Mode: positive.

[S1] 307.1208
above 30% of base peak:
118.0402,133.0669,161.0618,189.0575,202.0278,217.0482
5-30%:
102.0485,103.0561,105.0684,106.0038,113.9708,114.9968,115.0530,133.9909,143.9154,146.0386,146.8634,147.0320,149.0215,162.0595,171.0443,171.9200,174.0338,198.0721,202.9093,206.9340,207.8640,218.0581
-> Neutral losses: C6H10O4 to 161.0618. Small ions: 118.0402 C6H4N3+. No formula scored well. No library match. Elutes at 21.6 min.

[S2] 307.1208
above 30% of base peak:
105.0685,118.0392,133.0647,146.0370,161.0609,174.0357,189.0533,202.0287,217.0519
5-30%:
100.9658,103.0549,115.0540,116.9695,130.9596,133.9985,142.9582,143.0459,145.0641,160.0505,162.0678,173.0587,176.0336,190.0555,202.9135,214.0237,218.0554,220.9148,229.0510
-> Neutral losses: C6H10O4 to 161.0609. Small ions: 103.0549 C8H7+. No formula scored well. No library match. Elutes at 20.9 min.

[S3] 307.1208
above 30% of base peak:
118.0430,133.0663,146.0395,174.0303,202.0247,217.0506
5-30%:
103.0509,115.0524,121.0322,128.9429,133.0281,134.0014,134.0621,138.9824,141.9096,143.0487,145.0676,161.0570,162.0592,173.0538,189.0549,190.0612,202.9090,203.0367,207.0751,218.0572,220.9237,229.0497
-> Neutral losses: C6H10O5 to 145.0676. Small ions: 103.0509 C3H7N2O2+. No formula scored well. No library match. Elutes at 23.5 min.

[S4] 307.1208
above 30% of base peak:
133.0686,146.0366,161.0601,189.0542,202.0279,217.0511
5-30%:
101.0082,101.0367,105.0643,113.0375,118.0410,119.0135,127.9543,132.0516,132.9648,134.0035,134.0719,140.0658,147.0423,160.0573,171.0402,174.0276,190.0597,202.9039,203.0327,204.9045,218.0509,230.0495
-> Tentative formulas, best first: C17H15N4O2+ (score 0.08, explains 42%). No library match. Elutes at 22.6 min.

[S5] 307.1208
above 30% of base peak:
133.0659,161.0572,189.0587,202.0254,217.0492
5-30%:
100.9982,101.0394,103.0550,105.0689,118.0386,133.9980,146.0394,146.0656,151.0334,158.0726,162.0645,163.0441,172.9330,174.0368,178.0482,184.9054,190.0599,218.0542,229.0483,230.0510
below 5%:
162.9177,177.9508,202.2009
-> Small ions: 103.0550 C8H7+, 101.0394 C8H5+. No formula scored well. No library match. Elutes at 23.8 min.

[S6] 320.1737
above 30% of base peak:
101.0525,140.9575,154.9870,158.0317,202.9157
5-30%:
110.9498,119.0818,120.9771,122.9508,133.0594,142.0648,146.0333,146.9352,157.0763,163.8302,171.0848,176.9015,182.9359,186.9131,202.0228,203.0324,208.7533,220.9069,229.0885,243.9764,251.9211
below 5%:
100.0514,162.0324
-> Small ions: 157.0763 C10H9N2+, 119.0818 C4H11N2O2+. No formula scored well. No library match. Elutes at 23.5 min.

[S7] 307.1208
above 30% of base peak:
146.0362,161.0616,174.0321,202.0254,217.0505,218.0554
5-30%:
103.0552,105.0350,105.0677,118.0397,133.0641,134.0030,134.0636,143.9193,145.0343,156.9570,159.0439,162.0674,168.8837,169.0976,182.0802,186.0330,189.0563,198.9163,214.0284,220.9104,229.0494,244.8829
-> Neutral losses: C6H10O4 to 161.0616. Small ions: 169.0976 C8H13N2O2+. No formula scored well. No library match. Elutes at 22.4 min.

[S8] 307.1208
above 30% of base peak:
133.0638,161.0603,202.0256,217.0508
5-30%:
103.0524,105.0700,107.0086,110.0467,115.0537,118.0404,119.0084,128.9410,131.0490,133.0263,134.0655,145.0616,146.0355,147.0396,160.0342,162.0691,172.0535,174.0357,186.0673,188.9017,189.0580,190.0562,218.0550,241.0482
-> Small ions: 118.0404 C6H4N3+, 105.0700 C8H9+. No formula scored well. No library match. Elutes at 22.5 min.

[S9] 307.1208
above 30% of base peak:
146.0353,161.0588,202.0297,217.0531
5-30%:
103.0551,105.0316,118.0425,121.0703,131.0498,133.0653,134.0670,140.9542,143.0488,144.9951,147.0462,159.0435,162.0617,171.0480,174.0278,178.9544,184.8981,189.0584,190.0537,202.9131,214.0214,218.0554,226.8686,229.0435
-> Small ions: 103.0551 C8H7+. Tentative formulas, best first: C17H15N4O2+ (score 0.24, explains 57%). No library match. Elutes at 21.8 min.

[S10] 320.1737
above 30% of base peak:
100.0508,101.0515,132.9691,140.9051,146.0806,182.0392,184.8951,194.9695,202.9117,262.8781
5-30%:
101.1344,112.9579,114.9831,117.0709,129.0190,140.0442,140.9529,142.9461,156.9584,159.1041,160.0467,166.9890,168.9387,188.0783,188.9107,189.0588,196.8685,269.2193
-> Small ions: 100.0508 C3H6N3O+. No formula scored well. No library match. Elutes at 21.5 min.

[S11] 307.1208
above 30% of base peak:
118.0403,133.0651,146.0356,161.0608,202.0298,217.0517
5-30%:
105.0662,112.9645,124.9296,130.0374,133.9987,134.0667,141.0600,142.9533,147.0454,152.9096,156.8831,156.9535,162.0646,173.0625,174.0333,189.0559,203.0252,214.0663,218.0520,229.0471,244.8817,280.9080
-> Small ions: 118.0403 C6H4N3+, 105.0662 C3H9N2O2+. Tentative formulas, best first: C17H15N4O2+ (score 0.10, explains 53%). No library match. Elutes at 21.1 min.

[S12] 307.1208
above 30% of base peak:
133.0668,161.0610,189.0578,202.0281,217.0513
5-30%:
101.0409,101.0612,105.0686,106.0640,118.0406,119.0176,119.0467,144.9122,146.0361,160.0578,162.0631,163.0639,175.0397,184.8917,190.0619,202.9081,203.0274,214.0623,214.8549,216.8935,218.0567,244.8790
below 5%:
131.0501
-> Neutral losses: C6H10O4 to 161.0610. Small ions: 118.0406 C6H4N3+. No formula scored well. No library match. Elutes at 21.2 min.

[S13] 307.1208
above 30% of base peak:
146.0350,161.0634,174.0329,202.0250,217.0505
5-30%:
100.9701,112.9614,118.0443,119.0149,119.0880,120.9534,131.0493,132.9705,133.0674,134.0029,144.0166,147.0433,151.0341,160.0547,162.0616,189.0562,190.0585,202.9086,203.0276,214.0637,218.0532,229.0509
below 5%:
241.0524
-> Small ions: 146.0350 C7H4N3O+, 131.0493 C9H7O+. No formula scored well. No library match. Elutes at 24.2 min.

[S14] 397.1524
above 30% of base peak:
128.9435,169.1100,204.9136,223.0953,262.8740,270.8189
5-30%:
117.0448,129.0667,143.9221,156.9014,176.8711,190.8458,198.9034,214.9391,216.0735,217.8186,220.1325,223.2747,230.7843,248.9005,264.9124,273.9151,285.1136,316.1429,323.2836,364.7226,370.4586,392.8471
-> Small ions: 129.0667 C5H9N2O2+, 117.0448 C7H5N2+. No formula scored well. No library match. Elutes at 22.2 min.

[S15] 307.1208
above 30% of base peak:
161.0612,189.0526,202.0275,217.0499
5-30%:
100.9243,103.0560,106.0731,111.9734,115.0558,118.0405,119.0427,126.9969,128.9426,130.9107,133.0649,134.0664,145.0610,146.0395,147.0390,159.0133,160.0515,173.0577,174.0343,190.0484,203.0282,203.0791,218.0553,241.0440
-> Neutral losses: C6H10O4 to 161.0612. Small ions: 133.0649 C9H9O+, 118.0405 C6H4N3+. No formula scored well. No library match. Elutes at 22.7 min.

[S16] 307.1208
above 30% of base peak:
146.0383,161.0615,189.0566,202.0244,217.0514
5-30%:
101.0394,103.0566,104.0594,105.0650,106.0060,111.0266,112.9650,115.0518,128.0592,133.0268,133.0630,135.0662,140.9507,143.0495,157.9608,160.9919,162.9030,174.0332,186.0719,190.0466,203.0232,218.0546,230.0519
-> Neutral losses: C6H10O4 to 161.0615. Small ions: 101.0394 C8H5+. No formula scored well. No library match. Elutes at 23.2 min.

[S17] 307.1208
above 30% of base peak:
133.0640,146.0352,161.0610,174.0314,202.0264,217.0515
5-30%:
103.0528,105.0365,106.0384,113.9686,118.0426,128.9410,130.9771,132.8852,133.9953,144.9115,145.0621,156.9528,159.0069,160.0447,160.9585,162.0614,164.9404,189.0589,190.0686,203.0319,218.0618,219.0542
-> Neutral losses: C6H10O4 to 161.0610. Small ions: 146.0352 C7H4N3O+. No formula scored well. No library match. Elutes at 21.9 min.

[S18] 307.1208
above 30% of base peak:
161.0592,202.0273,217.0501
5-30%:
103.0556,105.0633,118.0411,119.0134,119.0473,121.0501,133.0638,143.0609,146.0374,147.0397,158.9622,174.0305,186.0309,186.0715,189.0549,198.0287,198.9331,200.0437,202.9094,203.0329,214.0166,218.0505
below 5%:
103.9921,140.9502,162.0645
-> Small ions: 143.0609 C9H7N2+, 121.0501 C4H9O4+. No formula scored well. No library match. Elutes at 21.0 min.

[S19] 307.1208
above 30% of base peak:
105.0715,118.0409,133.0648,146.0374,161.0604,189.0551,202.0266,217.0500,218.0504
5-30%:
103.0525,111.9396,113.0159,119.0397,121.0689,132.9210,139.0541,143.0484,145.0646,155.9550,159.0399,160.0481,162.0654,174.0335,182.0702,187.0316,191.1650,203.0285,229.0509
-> Small ions: 118.0409 C6H4N3+. No formula scored well. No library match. Elutes at 22.9 min.

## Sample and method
Listed for the study as a whole: Human, Rat, Mouse, Monkey
Acquired on: 6530 QTOF/MS
Material: liver microsomes
Time: 4 h
Dataset: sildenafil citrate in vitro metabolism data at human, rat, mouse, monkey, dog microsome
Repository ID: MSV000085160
